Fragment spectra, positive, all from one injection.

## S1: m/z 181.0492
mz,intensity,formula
55.018,1,C3H3O+
65.039,11,C5H5+
67.055,5,C5H7+
69.034,3,C4H5O+
79.054,1,C6H7+
82.005,1,C4H2O2+•
82.041,4,
85.028,9,C4H5O2+
93.033,3,C6H5O+
95.049,2,C6H7O+
97.028,1,C5H5O2+
97.065,5,C6H9O+
99.044,1,C5H7O2+
101.023,1,C4H5O3+
108.020,2,C6H4O2+•
110.036,7,C6H6O2+•
111.044,4,C6H7O2+
114.031,1,
123.007,1,
125.024,1,C6H5O3+
125.060,4,C7H9O2+
127.003,1,C5H3O4+
138.031,3,C7H6O3+•
142.026,9,C6H6O4+•
153.054,1,C8H9O3+
166.026,1,
171.065,10,
181.049,100,precursor
Which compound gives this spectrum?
[M+H-H2O]+ of C9H10O5; a weak lead is Syringic acid, COc1cc(C(=O)O)cc(OC)c1O or something close to it. tR 3.0 min.
Candidates for C9H10O5 [M+H-H2O]+, with the chance of each: 0.36 Syringic acid, COc1cc(C(=O)O)cc(OC)c1O; 0.05 3-Hydroxy-4,5-dimethoxybenzoic acid, COc1cc(C(=O)O)cc(O)c1OC; 0.03 4-hydroperoxy-3,5-dimethoxybenzaldehyde, COc1cc(C=O)cc(OC)c1OO; 0.56 something else

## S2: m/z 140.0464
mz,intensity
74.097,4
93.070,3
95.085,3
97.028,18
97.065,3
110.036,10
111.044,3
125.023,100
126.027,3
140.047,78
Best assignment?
Mass differences fit CH2O to 110.036. Low-mass fragments fit 125.023 C6H5O3+, 97.028 C5H5O2+. Ranked ion formulas (unconfirmed): C3H11NO3P+ (63% of fragment height). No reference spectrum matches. tR 3.0 min.

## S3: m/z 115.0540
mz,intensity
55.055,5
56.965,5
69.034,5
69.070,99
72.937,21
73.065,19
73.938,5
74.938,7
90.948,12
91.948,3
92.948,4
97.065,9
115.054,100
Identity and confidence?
No confident formula. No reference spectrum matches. tR 3.0 min.

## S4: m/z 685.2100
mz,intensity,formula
66.095,5,
82.920,5,
88.907,5,
175.036,100,C8H8NaO3+
177.091,14,C11H13O2+
181.049,14,C9H9O4+
205.048,47,C9H10NaO4+
261.921,6,
685.212,15,precursor
Annotation?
Likely formula C32H38O15 ([M+Na]+, ion C32H38NaO15+). tR 3.0 min.

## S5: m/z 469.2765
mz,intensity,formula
140.932,1,
185.042,2,
197.827,2,
211.094,2,C7H11N6O2+
211.755,1,
327.289,2,
396.397,2,
447.112,2,
451.267,7,C21H35N6O5+
469.276,100,precursor
Identity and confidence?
[M+H]+ of C21H36N6O6; best candidate, uncertain: O=C(O)CCCCCNc1nc(NCCCCCC(=O)O)nc(NCCCCCC(=O)O)n1. A better scan would help confirm this. tR 3.0 min.
Candidates for C21H36N6O6 [M+H]+, with the chance of each: 0.50 O=C(O)CCCCCNc1nc(NCCCCCC(=O)O)nc(NCCCCCC(=O)O)n1; 0.50 something else

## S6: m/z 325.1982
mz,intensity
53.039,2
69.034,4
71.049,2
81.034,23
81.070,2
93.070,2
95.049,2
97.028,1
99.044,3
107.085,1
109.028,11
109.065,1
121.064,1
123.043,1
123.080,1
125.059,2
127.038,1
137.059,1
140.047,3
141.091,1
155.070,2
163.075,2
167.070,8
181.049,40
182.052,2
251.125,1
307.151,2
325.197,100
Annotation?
Low-mass fragments fit 109.028 C6H5O2+, 99.044 C5H7O2+, 81.034 C5H5O+, 69.034 C4H5O+. No confident formula. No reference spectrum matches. tR 3.0 min.

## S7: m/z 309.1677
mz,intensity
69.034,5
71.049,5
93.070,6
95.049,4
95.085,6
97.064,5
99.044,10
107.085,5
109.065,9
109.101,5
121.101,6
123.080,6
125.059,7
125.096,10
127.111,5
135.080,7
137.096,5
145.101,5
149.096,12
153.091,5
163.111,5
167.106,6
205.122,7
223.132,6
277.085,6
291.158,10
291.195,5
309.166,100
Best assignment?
Mass differences fit H2O to 291.158, C6H10O4 to 163.111. Low-mass fragments fit 163.111 C11H15O+, 149.096 C10H13O+, 145.101 C11H13+, 137.096 C9H13O+, 127.111 C8H15O+, 125.059 C7H9O2+, 109.101 C8H13+, 109.065 C7H9O+, 107.085 C8H11+, 99.044 C5H7O2+, 97.064 C6H9O+, 95.085 C7H11+, 95.049 C6H7O+, 93.070 C7H9+, 71.049 C4H7O+, 69.034 C4H5O+. No confident formula. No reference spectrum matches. tR 3.1 min.

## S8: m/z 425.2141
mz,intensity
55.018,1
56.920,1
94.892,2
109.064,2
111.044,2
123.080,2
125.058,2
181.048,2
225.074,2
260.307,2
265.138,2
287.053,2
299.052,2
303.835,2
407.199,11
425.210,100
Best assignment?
Low-mass fragments fit 111.044 C6H7O2+, 55.018 C3H3O+. No confident formula. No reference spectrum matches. tR 3.1 min.

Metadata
Organism: Homo sapiens
Mass spectrometer: Q Exactive
Time: visit 1
Method: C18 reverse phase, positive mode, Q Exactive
Treatment: sleep restriction/sleep loss
Extract: ethanol-water (9:1)
Material: stool
Project: ONR Primary - Stool
